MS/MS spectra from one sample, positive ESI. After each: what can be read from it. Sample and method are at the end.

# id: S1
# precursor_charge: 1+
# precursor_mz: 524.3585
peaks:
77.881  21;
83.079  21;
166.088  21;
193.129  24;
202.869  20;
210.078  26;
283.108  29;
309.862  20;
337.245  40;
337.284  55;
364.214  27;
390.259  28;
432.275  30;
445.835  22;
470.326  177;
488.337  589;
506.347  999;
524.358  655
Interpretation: Ion C29H50NO7+, likely [M+H]+ of C29H49NO7; structure open. Confidence 0.71. Elutes at 338 s.
Ranked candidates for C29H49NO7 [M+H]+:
  CC(CCCNC(CCC(=O)O)C(=O)O)C1CCC2C3C(O)CC4CC(O)CCC4(C)C3CC(O)C12C (in silico), p=12%
  CC(=O)OCC(NCCCC(C)C1CCC2C3C(O)CC4CC(O)CCC4(C)C3CC(O)C12C)C(=O)O, p=3%
  not listed, p=85%
Peak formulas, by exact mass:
  m/z 524.358 precursor
  m/z 506.347 C29H48NO6+
  m/z 488.337 C29H46NO5+
  m/z 470.326 C29H44NO4+

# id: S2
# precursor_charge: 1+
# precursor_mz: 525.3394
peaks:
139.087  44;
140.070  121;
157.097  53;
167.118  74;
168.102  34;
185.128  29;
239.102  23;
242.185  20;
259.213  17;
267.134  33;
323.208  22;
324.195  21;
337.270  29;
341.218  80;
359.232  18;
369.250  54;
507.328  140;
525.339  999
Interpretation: Formula candidates: C25H45N6O6+ (score 0.45, explains 100%). Neutral losses: H2O to 507.328. Fragments with one fitting formula: 157.097 C7H13N2O2+. Elutes at 216 s.

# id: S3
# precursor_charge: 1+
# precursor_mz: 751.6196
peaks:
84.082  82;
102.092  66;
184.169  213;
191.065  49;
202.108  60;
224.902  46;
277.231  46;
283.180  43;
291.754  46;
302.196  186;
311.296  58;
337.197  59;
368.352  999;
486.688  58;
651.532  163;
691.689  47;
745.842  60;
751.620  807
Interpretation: Formula candidates: C44H83N2O7+ (score 0.28, explains 68%). Fragments with one fitting formula: 102.092 C5H12NO+, 84.082 C5H10N+. Elutes at 443 s.

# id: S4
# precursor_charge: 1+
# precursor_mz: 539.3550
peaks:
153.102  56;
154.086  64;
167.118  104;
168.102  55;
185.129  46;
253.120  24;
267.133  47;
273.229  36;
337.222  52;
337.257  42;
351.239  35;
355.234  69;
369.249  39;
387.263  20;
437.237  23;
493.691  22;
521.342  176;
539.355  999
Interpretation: Formula candidates: C25H51N2O10+ (score 0.50, explains 85%). Elutes at 220 s.

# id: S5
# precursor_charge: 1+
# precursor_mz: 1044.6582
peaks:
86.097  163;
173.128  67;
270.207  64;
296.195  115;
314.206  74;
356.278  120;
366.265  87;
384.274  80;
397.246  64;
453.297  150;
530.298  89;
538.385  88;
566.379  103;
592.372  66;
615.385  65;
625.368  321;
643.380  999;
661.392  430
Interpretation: Fragments with one fitting formula: 86.097 C5H12N+. Elutes at 473 s.

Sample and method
Organism: Persea americana
MS platform: Orbitrap Fusion
Setting: botanical garden, adult live plants
Material: stem
Data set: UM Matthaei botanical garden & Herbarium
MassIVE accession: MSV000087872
